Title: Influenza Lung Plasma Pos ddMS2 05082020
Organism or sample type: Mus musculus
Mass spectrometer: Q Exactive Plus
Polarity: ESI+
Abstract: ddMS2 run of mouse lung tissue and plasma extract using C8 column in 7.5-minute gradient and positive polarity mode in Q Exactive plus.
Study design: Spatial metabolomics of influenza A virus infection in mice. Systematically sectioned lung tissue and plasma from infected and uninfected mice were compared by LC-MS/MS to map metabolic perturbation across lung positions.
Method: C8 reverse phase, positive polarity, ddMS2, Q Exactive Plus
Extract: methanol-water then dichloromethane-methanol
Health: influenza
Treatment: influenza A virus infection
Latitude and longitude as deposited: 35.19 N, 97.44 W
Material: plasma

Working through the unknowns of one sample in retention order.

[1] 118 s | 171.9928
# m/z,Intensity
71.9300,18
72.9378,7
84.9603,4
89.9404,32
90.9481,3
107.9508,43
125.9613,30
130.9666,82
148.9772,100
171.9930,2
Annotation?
Reads as inorganic or metal-containing ion.

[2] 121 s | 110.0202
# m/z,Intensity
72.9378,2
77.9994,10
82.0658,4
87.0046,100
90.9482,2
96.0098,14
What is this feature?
Likely magnesium adduct ion: MgC2H4N3O+. This scan alone may not settle the call.

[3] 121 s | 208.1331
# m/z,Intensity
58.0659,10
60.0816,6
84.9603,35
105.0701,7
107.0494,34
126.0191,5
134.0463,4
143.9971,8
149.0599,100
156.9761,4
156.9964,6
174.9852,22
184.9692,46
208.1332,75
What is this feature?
Composition C12H18NO2+; not identified further. This scan alone may not settle the call.
Assigned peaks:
58.0659 C3H8N+
60.0816 C3H10N+
105.0701 C8H9+
107.0494 C7H7O+
149.0599 C9H9O2+ (C3H9N lost)
208.1332 C12H18NO2+ (precursor)

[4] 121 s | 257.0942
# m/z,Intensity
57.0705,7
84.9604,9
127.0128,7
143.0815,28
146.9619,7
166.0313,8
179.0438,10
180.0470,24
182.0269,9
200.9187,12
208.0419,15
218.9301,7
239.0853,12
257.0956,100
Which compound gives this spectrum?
Likely iron adduct ion: FeC10H21N2O2+.

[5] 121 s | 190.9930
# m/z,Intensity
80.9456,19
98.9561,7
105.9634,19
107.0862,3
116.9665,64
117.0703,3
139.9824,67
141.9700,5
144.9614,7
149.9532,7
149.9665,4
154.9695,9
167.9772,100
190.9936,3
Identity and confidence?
Reads as inorganic or metal-containing ion.

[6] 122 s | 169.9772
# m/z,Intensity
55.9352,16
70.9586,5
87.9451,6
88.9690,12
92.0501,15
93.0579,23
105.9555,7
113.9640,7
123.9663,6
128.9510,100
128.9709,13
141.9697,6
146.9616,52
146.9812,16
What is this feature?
Reads as inorganic or metal-containing ion.

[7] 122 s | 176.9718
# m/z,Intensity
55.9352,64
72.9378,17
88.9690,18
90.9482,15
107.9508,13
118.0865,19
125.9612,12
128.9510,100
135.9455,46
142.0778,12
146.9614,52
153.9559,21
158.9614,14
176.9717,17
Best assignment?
Reads as inorganic or metal-containing ion.

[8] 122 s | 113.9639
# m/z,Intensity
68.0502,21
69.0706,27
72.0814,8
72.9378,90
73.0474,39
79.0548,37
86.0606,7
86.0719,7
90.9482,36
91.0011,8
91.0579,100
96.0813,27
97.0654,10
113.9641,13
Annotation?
Likely iron adduct ion: FeC2H4NO+. This scan alone may not settle the call.

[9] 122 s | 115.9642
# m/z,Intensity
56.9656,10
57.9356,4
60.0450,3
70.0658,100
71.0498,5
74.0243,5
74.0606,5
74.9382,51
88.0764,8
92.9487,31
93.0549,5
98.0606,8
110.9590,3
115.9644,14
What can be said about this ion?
Likely nickel adduct ion: NiC2H4NO+.

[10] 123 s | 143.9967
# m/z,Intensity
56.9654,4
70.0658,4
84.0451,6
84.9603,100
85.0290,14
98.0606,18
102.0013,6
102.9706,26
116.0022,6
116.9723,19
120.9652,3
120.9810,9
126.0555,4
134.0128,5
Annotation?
Reads as inorganic or metal-containing ion.

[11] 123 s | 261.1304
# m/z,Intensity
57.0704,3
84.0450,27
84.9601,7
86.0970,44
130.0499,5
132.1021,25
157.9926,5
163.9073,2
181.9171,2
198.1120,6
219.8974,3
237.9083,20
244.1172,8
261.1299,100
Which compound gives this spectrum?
Reads as inorganic or metal-containing ion. This scan alone may not settle the call.

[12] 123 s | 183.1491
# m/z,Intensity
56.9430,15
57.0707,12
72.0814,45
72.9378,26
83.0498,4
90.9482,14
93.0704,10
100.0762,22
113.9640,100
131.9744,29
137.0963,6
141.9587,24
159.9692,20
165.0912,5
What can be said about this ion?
Reads as inorganic or metal-containing ion.

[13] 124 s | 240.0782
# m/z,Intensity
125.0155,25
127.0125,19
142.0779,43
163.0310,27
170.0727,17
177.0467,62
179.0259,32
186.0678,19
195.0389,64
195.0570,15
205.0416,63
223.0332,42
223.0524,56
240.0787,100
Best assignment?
Composition C12H15ClNO2+; not identified further. Class: Benzene and substituted derivatives.
Assigned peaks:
125.0155 C7H6Cl+
142.0779 C11H10+•
163.0310 C10H8Cl+ (C2H7NO2 lost)
170.0727 C12H10O+•
177.0467 C11H10Cl+ (CH5NO2 lost)
179.0259 C10H8ClO+ (C2H7NO lost)
186.0678 C9H13ClNO+ (C3H2O lost)
195.0570 C11H12ClO+ (CH3NO lost)
205.0416 C12H10ClO+ (H2O + NH3 lost)
223.0524 C12H12ClO2+ (NH3 lost)
240.0787 C12H15ClNO2+ (precursor)

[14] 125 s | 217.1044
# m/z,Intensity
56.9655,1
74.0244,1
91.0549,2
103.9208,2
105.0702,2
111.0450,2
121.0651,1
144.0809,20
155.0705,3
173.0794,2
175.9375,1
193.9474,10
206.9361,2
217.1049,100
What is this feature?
Ion formula probably C8H18NaO5+. Another ion of the same compound would help confirm this.

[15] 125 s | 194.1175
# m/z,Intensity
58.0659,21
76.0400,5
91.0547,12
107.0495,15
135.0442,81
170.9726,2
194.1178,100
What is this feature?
C11H16NO2+; most likely C11H16NO2 as [M]+. No structure assigned.
Structure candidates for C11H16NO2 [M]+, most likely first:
(4-carboxyphenyl)methyl-trimethylazanium, C[N+](C)(C)Cc1ccc(C(=O)O)cc1, p=0.57
(3-carboxyphenyl)methyl-trimethylazanium, C[N+](C)(C)Cc1cccc(C(=O)O)c1, p=0.06
none of these, p=0.37
Assigned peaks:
58.0659 C3H8N+
76.0400 C2H6NO2+
91.0547 C7H7+
107.0495 C7H7O+ (C4H9NO lost)
135.0442 C8H7O2+ (C3H9N lost)
194.1178 C11H16NO2+ (precursor)

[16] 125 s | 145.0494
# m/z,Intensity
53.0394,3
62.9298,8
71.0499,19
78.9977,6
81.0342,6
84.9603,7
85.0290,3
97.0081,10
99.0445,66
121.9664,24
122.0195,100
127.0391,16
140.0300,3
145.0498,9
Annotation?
Composition C6H9O4+; not identified further. Much of the strong signal is not assigned to this ion.

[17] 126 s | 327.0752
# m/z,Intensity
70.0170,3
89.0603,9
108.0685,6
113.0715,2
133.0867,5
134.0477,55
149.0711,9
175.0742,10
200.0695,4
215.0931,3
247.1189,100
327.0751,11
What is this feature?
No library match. Ranked ion formulas (unconfirmed): C12H15N4O5S+ (score 0.69, explains 97%). The first would be C12H14N4O5S as [M+H]+. Under C12H15N4O5S+: fragments: 247.1189 C12H15N4O2+, 149.0711 C8H9N2O+, 89.0603 C4H9O2+. Precursor loses SO3 to 247.1189.

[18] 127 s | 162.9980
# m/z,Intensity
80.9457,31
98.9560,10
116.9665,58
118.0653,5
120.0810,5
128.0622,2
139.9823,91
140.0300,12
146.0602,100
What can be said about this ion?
Reads as inorganic or metal-containing ion. This scan alone may not settle the call.

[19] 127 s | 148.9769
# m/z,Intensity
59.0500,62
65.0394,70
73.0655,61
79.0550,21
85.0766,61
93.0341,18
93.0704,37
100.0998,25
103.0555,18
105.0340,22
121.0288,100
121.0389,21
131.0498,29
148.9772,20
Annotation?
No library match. Formula: undetermined.

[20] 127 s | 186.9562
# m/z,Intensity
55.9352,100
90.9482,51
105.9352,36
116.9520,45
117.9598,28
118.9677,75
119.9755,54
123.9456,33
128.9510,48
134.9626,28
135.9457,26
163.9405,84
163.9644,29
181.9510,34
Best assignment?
Reads as inorganic or metal-containing ion.

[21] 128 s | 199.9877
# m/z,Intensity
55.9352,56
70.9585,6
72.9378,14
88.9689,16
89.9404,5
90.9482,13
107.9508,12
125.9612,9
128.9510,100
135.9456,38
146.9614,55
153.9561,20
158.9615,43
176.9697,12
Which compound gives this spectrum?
Reads as inorganic or metal-containing ion.

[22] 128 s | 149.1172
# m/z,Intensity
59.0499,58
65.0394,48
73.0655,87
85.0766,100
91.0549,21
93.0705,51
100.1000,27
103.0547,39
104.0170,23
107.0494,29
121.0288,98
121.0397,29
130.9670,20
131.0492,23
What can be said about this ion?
Composition C7H17O3+; not identified further. This scan alone may not settle the call.

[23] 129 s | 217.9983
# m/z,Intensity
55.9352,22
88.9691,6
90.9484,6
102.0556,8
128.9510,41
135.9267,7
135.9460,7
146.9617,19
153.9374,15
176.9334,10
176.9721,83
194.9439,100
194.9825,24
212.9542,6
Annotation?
Reads as inorganic or metal-containing ion.

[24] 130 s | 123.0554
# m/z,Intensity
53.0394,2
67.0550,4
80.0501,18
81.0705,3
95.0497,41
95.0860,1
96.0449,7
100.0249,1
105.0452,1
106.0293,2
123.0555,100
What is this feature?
Composition C6H7N2O+; not identified further.

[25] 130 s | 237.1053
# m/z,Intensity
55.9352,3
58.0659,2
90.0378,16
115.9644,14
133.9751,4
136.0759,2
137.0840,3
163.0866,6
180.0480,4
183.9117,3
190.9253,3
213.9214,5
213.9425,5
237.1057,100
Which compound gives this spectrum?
C12H17N2OS+; most likely C12H16N2OS as [M+H]+. No structure assigned.
Structure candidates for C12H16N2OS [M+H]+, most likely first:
4-(5,6-dihydro-4H-1,3-thiazin-2-ylamino)-3,5-dimethylphenol, Cc1cc(O)cc(C)c1NC1=NCCCS1, p=0.40
3-(5,6-dihydro-4H-1,3-thiazin-2-ylamino)-2,4-dimethylphenol, Cc1ccc(O)c(C)c1NC1=NCCCS1, p=0.26
none of these, p=0.34
Assigned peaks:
58.0659 C3H8N+
90.0378 C3H8NS+
136.0759 C8H10NO+
137.0840 C8H11NO+•
163.0866 C9H11N2O+ (C3H6S lost)
180.0480 C9H10NOS+ (C3H7N lost)
237.1057 C12H17N2OS+ (precursor)

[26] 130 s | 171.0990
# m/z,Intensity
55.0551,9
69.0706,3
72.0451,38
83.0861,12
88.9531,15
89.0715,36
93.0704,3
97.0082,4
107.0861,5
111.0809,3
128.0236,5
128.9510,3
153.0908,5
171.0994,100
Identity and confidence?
Composition C7H16NaO3+; not identified further. Another ion of the same compound would help confirm this.

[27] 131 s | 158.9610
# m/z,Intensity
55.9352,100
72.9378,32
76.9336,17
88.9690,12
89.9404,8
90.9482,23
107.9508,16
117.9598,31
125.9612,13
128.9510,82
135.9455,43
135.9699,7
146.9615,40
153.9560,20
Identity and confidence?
Reads as inorganic or metal-containing ion.

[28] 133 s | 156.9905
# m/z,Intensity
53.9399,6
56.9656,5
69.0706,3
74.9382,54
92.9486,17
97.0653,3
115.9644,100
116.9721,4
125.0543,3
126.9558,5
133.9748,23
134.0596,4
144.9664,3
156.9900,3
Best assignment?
Reads as inorganic or metal-containing ion.

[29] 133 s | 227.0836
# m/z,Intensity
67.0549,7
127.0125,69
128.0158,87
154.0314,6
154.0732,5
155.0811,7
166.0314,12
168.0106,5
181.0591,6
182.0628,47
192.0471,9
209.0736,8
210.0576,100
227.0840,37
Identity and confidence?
Likely iron adduct ion: FeC9H19N2O+.
